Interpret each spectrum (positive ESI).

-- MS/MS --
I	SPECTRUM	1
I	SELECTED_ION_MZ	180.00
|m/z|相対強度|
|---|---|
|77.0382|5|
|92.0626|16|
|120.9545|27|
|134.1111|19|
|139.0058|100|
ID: Likely inorganic or metal-containing ion. This scan alone may not settle the call. Estimated probability 0.78. Eluted at 8.1 min.

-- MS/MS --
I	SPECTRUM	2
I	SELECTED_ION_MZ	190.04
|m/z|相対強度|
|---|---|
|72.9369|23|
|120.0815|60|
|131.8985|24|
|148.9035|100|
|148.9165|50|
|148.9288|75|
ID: Likely inorganic or metal-containing ion. This scan alone may not settle the call. Estimated probability 0.78. Eluted at 8.1 min.

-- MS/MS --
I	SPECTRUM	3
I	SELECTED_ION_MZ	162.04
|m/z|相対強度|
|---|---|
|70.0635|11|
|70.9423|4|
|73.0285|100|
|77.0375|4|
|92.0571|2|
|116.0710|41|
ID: By mass alone: 73.0285 C3H5O2+. No formula scored well. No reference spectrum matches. Eluted at 8.1 min.

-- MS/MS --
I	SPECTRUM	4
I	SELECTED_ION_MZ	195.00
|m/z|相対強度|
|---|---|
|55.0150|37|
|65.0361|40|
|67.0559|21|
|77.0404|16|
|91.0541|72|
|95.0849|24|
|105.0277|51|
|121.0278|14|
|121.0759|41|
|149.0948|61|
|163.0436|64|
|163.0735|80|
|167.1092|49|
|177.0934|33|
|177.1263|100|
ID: No formula scored well. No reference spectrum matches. Eluted at 8.1 min.

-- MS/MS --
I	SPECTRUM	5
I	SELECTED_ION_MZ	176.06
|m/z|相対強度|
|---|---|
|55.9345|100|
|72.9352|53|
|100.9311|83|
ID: Likely inorganic or metal-containing ion. This scan alone may not settle the call. Estimated probability 0.78. Eluted at 8.1 min.

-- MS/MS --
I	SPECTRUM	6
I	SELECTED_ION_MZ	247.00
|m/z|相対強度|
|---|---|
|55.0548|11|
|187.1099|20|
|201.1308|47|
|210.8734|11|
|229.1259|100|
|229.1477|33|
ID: Likely inorganic or metal-containing ion. This scan alone may not settle the call. Estimated probability 0.78. Eluted at 8.1 min.

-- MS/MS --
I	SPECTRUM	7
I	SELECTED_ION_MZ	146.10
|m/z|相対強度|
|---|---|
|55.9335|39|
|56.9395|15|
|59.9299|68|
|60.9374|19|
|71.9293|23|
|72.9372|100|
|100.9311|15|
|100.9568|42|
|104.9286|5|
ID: Likely inorganic or metal-containing ion. Estimated probability 0.80. Eluted at 8.1 min.

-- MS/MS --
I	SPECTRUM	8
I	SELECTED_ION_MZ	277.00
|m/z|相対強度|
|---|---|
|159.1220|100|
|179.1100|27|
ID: Likely inorganic or metal-containing ion. This scan alone may not settle the call. Estimated probability 0.78. Eluted at 8.1 min.

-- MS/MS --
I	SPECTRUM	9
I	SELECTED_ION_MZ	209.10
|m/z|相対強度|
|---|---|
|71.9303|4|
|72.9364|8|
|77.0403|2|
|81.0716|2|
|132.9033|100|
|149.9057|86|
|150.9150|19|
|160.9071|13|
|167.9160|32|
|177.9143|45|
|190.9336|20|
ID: Likely inorganic or metal-containing ion. Estimated probability 0.80. Eluted at 8.1 min.

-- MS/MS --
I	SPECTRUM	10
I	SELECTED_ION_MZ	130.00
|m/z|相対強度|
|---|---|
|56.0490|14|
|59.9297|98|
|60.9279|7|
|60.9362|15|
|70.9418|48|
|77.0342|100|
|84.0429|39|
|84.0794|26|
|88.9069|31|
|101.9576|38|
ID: Likely inorganic or metal-containing ion. This scan alone may not settle the call. Estimated probability 0.78. Eluted at 8.1 min.

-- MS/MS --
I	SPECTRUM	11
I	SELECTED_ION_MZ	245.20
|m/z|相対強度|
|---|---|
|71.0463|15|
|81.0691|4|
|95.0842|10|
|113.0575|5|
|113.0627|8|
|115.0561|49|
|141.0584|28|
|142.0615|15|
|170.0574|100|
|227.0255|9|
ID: Likely inorganic or metal-containing ion. This scan alone may not settle the call. Estimated probability 0.78. Eluted at 8.1 min.

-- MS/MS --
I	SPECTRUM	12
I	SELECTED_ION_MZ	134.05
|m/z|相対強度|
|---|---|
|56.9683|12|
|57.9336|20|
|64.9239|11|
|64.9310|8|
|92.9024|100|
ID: Likely inorganic or metal-containing ion. This scan alone may not settle the call. Estimated probability 0.78. Eluted at 8.1 min.

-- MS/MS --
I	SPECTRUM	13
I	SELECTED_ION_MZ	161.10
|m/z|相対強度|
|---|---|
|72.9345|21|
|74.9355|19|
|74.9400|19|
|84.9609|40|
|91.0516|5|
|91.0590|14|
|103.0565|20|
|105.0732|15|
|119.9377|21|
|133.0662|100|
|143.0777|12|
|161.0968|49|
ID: Likely inorganic or metal-containing ion. This scan alone may not settle the call. Estimated probability 0.78. Eluted at 8.1 min.

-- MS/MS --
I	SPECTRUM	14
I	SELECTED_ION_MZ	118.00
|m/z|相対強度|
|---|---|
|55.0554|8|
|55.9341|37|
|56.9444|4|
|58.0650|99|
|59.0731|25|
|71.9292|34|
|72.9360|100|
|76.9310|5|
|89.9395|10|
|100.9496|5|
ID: Likely inorganic or metal-containing ion. Estimated probability 0.80. Eluted at 8.1 min.

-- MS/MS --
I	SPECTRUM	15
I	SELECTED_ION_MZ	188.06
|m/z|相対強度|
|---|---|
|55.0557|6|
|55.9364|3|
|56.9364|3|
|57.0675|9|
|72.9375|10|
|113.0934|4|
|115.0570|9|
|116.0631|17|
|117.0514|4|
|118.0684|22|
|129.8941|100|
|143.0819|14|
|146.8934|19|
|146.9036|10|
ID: Likely inorganic or metal-containing ion. This scan alone may not settle the call. Estimated probability 0.78. Eluted at 8.1 min.

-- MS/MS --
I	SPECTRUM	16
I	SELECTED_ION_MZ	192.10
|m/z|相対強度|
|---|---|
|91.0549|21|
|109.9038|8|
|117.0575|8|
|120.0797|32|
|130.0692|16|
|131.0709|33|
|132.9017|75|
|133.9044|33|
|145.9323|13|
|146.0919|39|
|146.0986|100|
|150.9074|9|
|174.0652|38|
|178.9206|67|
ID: Likely inorganic or metal-containing ion. This scan alone may not settle the call. Estimated probability 0.78. Eluted at 8.1 min.

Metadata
Source: Mus musculus
MS platform: ABI Sciex 5600 TripleTOF
Study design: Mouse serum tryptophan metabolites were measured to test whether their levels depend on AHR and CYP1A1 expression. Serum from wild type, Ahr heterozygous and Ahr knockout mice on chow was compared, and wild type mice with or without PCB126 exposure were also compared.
Sample metadata: genotype: wild type; treatment: none (chow diet); material: serum
Study: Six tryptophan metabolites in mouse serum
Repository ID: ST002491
